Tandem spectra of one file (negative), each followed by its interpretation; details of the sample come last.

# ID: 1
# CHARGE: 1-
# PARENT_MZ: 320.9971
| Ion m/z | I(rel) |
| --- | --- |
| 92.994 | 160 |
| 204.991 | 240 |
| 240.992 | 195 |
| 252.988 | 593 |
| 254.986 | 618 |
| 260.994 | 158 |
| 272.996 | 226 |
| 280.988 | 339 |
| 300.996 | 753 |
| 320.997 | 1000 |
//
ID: Likely metal adduct ion. Estimated probability 0.78. The spectrum may be mixed. Observed at 398 s. CE 40.

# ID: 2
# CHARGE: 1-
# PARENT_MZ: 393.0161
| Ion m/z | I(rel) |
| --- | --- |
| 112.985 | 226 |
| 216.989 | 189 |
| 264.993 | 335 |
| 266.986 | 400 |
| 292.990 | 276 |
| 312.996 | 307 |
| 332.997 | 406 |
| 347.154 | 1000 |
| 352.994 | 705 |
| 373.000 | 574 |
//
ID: Likely metal adduct ion. Estimated probability 0.51. The spectrum may be mixed. Observed at 398 s. CE 40.

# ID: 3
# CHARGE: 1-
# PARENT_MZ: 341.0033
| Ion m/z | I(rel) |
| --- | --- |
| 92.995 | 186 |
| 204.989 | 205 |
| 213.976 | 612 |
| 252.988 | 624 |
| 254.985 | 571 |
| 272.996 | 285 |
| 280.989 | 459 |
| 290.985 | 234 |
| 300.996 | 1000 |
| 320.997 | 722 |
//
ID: No confident formula. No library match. The spectrum may be mixed. Observed at 399 s. CE 40.

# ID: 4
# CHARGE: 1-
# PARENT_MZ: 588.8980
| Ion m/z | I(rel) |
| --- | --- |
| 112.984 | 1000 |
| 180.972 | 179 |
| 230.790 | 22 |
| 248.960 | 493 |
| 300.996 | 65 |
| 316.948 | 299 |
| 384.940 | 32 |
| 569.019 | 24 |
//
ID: Likely inorganic or metal-containing ion. Estimated probability 0.80. Observed at 399 s. CE 40.

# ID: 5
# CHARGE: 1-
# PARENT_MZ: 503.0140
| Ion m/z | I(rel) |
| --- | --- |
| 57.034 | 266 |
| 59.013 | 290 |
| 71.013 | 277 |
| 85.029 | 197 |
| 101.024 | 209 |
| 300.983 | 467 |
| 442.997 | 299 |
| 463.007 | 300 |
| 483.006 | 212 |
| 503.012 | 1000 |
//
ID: No confident formula. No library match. The spectrum may be mixed. Observed at 399 s. CE 40.

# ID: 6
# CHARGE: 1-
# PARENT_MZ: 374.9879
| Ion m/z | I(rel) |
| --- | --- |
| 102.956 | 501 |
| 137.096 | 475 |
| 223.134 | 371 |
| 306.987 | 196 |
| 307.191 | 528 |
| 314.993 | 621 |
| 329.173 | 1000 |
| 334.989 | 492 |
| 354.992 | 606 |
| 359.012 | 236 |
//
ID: No confident formula. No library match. The spectrum may be mixed. Observed at 399 s. CE 40.

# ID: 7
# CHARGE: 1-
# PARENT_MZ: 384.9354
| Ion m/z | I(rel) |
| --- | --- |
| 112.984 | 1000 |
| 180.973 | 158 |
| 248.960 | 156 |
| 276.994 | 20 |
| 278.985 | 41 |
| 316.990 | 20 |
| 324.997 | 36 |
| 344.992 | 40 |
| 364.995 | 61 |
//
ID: Probably not a sample metabolite as such: salt cluster ion, C6O6F9Na2-. Estimated probability 0.96. Observed at 400 s. CE 40.

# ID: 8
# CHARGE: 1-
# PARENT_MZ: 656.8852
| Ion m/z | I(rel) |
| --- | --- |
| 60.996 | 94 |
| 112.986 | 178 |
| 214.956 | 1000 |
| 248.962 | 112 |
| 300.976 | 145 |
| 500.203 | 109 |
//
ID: Likely inorganic or metal-containing ion. Estimated probability 0.65. Observed at 400 s. CE 40.

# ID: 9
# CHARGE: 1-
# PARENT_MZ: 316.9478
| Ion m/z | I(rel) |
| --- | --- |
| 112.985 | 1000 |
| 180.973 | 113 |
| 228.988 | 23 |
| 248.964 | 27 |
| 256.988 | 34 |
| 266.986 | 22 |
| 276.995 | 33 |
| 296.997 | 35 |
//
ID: Likely inorganic or metal-containing ion. Estimated probability 0.80. Observed at 400 s. CE 40.

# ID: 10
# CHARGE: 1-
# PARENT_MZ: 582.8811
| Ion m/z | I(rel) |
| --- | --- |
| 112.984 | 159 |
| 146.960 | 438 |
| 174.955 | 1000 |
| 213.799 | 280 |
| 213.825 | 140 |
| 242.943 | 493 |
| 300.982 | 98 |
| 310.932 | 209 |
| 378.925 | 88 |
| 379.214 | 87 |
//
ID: Likely inorganic or metal-containing ion. Estimated probability 0.80. The spectrum may be mixed. Observed at 400 s. CE 40.

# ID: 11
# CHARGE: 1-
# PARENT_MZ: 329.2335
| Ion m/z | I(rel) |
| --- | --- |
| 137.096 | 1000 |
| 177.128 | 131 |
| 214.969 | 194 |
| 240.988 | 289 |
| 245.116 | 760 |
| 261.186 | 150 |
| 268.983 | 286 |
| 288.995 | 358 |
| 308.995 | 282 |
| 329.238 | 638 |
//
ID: Tentative composition C18H33O5-. The spectrum may be mixed. Observed at 401 s. CE 40.

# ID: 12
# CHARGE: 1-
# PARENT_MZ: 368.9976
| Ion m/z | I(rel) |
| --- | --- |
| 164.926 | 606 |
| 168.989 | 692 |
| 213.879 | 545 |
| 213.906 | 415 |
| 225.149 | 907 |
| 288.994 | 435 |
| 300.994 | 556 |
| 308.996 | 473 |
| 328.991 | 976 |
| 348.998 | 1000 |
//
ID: No confident formula. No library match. The spectrum may be mixed. Observed at 401 s. CE 40.

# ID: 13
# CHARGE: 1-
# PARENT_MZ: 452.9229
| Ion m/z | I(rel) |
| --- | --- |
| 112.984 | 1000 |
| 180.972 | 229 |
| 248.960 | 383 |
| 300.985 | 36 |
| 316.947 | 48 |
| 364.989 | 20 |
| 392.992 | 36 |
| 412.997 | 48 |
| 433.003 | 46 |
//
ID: Likely inorganic or metal-containing ion. Estimated probability 0.80. Observed at 401 s. CE 40.

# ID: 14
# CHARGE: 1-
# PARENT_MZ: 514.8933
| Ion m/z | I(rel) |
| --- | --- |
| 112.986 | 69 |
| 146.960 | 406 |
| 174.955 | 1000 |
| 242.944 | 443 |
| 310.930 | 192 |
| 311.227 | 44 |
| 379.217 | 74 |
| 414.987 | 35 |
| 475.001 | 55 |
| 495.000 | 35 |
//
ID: Likely inorganic or metal-containing ion. This scan alone may not settle the call. Estimated probability 0.78. The spectrum may be mixed. Observed at 402 s. CE 40.

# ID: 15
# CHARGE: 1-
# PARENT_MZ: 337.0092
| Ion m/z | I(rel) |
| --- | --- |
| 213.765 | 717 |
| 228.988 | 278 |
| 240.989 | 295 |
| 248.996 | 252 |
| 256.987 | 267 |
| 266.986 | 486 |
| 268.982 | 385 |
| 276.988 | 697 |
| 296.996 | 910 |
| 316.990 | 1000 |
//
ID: Likely metal adduct ion. Estimated probability 0.53. The spectrum may be mixed. Observed at 402 s. CE 40.

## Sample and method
Organism: Triticum aestivum
Instrument: Thermo Q Exactive HF-X Orbitrap
Material: grain
Strain: Zhengmai 7698
Extract: 80% methanol
Method: negative polarity, C18
Sample: chromatography: Reversed phase; Thermo Hypersil GOLD C18 (100 x 2.1mm, 1.9um); sample source: wheat grains
Study: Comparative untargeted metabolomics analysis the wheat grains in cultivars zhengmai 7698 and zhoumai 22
